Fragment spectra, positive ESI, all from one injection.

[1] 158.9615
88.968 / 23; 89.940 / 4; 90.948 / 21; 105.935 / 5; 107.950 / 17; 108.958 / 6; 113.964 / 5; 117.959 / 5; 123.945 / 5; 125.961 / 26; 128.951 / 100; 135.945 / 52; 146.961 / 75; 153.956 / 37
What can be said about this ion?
Reads as inorganic or metal-containing ion. It comes off at 0.5 min.

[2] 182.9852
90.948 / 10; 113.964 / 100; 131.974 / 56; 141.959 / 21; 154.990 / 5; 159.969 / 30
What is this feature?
Reads as inorganic or metal-containing ion. It comes off at 0.5 min.

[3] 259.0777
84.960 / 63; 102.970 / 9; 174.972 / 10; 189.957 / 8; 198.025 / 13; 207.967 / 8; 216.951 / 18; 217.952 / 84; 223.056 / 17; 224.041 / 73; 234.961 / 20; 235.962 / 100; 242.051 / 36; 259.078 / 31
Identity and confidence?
Losses from the precursor: NH3 to 242.051, H2O + NH3 to 224.041, 2 H2O to 223.056. No confident formula. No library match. It comes off at 0.6 min.

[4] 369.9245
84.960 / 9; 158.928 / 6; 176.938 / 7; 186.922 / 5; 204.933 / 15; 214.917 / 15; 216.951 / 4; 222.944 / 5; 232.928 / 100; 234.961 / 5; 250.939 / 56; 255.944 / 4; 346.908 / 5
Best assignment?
Reads as inorganic or metal-containing ion. It comes off at 0.6 min.

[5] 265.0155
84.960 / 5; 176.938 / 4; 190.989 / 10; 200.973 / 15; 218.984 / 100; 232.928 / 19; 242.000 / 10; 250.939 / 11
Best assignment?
Reads as metal adduct ion. It comes off at 0.6 min.

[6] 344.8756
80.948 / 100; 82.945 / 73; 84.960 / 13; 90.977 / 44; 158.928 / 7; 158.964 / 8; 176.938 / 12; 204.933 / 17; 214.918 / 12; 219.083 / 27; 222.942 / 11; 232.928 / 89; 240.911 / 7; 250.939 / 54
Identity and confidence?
Reads as inorganic or metal-containing ion. It comes off at 0.6 min.

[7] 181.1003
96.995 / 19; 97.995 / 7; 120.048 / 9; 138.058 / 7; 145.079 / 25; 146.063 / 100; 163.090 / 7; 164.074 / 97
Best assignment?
Losses from the precursor: NH3 to 164.074, H2O + NH3 to 146.063, 2 H2O to 145.079. Tentative formulas, best first: C6H17N2O2S+ 0.89. Top candidate: [M+H]+ of C6H16N2O2S. If C6H17N2O2S+: fragment formulas: 164.074 C6H14NO2S+, 163.090 C6H15N2OS+, 146.063 C6H12NOS+, 145.079 C6H13N2S+, 138.058 C4H12NO2S+, 120.048 C4H10NOS+. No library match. It comes off at 0.6 min.

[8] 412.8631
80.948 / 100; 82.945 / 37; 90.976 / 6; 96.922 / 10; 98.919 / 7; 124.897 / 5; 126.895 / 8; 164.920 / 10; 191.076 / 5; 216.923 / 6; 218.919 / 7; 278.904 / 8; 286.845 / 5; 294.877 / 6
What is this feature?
Reads as inorganic or metal-containing ion. It comes off at 0.6 min.

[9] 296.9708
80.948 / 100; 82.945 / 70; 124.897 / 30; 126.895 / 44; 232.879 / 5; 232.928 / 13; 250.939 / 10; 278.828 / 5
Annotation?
Reads as inorganic or metal-containing ion. It comes off at 0.6 min.

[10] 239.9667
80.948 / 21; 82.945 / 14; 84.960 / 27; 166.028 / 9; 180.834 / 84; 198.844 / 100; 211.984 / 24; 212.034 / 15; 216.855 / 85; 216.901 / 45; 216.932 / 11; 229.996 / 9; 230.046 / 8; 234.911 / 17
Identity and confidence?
Reads as inorganic or metal-containing ion. It comes off at 0.6 min.

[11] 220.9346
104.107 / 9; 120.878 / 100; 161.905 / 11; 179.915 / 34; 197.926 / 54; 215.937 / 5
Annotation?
Reads as inorganic or metal-containing ion. It comes off at 0.6 min.

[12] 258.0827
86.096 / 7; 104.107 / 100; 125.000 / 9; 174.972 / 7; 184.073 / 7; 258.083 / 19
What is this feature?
No confident formula. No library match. It comes off at 0.6 min.

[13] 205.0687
84.044 / 4; 85.028 / 100 = C4H5O2+; 86.032 / 72; 145.050 / 10 = C6H9O4+ loss of H5NaO2; 145.105 / 4; 146.053 / 18; 181.948 / 4; 193.946 / 4; 205.068 / 75 = precursor
Which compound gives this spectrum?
Likely Mannitol, OCC(O)C(O)C(O)C(O)CO or a close isomer (C6H14O6, [M+Na]+). It comes off at 0.7 min.
Structure candidates for C6H14O6 [M+Na]+, most likely first: Mannitol, OCC(O)C(O)C(O)C(O)CO: 0.79; not listed: 0.21

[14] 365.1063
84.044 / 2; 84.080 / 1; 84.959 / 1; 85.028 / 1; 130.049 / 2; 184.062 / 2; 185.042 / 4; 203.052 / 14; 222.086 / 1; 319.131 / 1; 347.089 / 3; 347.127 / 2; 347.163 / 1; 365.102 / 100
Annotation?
Losses from the precursor: C6H10O5 to 203.052, C6H12O6 to 185.042. Small ions: 85.028 C4H5O2+, 84.080 C5H10N+, 84.044 C4H6NO+. No confident formula. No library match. It comes off at 0.7 min.

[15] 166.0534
75.027 / 100 = C3H7S+ loss of C2H5NO3; 84.081 / 6 = C5H10N+ loss of H2O3S; 102.022 / 7; 102.055 / 84 = C4H8NO2+ loss of CH4OS; 120.081 / 13; 121.064 / 8; 124.897 / 7; 131.010 / 10; 140.016 / 5; 148.076 / 25; 148.112 / 8; 149.027 / 87 = C5H9O3S+ loss of NH3; 150.120 / 6; 166.052 / 71 = precursor
Identity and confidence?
[M+H]+ of C5H11NO3S; best candidate, uncertain: Methionine sulfoxide, C[S+]([O-])CCC(N)C(=O)O. This spectrum alone may not be enough to confirm it. It comes off at 0.7 min.
Structure candidates for C5H11NO3S [M+H]+, most likely first: Methionine sulfoxide, C[S+]([O-])CCC(N)C(=O)O: 0.61; not listed: 0.39

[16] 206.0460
84.960 / 4; 85.028 / 31 = C4H5O2+; 86.032 / 15; 86.097 / 18 = C5H12N+; 87.032 / 22; 107.060 / 5; 114.055 / 5 = C5H8NO2+ loss of H5NaO2S; 146.972 / 51 = C2H4NaO4S+ loss of C3H9N; 147.054 / 9; 147.080 / 5; 160.112 / 14; 188.107 / 11; 193.946 / 10; 206.046 / 100 = precursor
Which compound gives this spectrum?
[M+Na]+ of C5H13NO4S; best candidate, uncertain: choline sulfate, C[N+](C)(C)CCOS(=O)(=O)[O-]. This spectrum alone may not be enough to confirm it. It comes off at 0.7 min.
Structure candidates for C5H13NO4S [M+Na]+, most likely first: choline sulfate, C[N+](C)(C)CCOS(=O)(=O)[O-]: 0.56; not listed: 0.44

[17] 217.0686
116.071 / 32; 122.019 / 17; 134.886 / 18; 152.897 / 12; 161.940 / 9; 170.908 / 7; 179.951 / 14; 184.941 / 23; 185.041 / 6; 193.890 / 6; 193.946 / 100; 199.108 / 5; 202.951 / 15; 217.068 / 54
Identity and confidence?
Tentative composition C7H14NaO6+. This spectrum alone may not be enough to confirm it. It comes off at 0.7 min.

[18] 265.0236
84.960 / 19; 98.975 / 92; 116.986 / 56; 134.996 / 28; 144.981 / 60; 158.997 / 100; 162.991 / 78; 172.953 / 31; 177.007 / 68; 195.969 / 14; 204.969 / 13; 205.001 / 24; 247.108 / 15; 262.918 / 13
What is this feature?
Likely calcium adduct ion: CaC7H13O8+. It comes off at 0.7 min.

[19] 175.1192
92.950 / 3; 112.087 / 8 = C5H10N3+ loss of CH5NO2; 116.071 / 66 = C5H10NO2+ (piece *CCCC(N)C(=O)O); 130.097 / 26 = C5H12N3O+ loss of CH3NO; 133.968 / 5; 151.978 / 5; 157.108 / 5 = C6H13N4O+ loss of H2O; 158.092 / 25 = C6H12N3O2+ loss of NH3; 163.962 / 3; 175.119 / 100 = precursor
Best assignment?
[M+H]+ of C6H14N4O2, probably Arginine, NC(N)=NCCCC(N)C(=O)O. Likely class: Carboxylic acids and derivatives. It comes off at 0.7 min.
Structure candidates for C6H14N4O2 [M+H]+, most likely first: Arginine, NC(N)=NCCCC(N)C(=O)O: 0.86; not listed: 0.14

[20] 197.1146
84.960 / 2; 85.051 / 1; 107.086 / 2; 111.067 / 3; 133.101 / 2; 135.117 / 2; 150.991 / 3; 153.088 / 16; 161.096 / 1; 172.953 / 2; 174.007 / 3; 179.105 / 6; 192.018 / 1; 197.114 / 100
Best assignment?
Tentative composition C7H13N6O+. This spectrum alone may not be enough to confirm it. It comes off at 0.7 min.

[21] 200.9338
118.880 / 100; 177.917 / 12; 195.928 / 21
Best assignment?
Reads as inorganic or metal-containing ion. It comes off at 0.7 min.

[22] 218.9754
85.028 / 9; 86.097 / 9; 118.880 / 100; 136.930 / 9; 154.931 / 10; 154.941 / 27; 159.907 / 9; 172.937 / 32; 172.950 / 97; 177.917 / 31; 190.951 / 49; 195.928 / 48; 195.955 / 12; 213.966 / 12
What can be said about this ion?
No confident formula. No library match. It comes off at 0.7 min.

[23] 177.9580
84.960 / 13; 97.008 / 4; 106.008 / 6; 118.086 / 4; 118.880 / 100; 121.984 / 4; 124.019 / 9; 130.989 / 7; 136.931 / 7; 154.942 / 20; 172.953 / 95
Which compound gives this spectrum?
Reads as inorganic or metal-containing ion. It comes off at 0.8 min.

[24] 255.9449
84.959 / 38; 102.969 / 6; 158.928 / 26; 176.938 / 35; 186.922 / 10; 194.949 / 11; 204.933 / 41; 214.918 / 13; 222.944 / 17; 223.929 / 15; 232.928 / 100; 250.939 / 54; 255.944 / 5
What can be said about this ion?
Reads as inorganic or metal-containing ion. It comes off at 0.8 min.

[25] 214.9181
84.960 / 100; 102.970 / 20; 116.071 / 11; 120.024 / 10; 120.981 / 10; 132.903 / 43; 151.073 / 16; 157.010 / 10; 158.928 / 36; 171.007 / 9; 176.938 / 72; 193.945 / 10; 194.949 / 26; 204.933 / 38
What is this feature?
Reads as inorganic or metal-containing ion. This scan alone may not settle the call. It comes off at 0.8 min.

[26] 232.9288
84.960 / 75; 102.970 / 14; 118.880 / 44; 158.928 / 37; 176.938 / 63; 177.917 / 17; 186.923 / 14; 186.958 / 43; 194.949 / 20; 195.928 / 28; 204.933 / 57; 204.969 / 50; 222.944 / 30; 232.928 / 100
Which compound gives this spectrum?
Reads as inorganic or metal-containing ion. It comes off at 0.8 min.

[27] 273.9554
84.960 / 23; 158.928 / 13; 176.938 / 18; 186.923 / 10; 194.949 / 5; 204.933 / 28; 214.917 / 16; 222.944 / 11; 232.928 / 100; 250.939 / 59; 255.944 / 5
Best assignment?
Reads as inorganic or metal-containing ion. It comes off at 0.8 min.

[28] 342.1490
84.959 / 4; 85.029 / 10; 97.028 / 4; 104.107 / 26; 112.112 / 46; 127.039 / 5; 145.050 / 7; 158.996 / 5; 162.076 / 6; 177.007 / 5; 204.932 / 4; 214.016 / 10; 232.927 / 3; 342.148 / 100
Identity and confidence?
Small ions: 162.076 C6H12NO4+, 145.050 C6H9O4+, 127.039 C6H7O3+, 112.112 C7H14N+, 104.107 C5H14NO+, 97.028 C5H5O2+, 85.029 C4H5O2+. Tentative formulas, best first: C23H20NO2+ 0.24. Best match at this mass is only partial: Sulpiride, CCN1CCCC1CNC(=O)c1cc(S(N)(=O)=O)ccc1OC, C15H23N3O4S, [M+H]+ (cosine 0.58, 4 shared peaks). It comes off at 0.8 min.

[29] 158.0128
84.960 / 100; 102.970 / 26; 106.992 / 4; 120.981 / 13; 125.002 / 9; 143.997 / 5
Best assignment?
Reads as inorganic or metal-containing ion. It comes off at 0.8 min.

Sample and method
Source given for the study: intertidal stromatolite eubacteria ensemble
Mass spectrometer: Q Exactive
Run details: method: C18 reverse phase, positive ESI, Q Exactive; site: S2; material: pool water (dissolved organic matter); setting: stromatolite barrage pool
Study: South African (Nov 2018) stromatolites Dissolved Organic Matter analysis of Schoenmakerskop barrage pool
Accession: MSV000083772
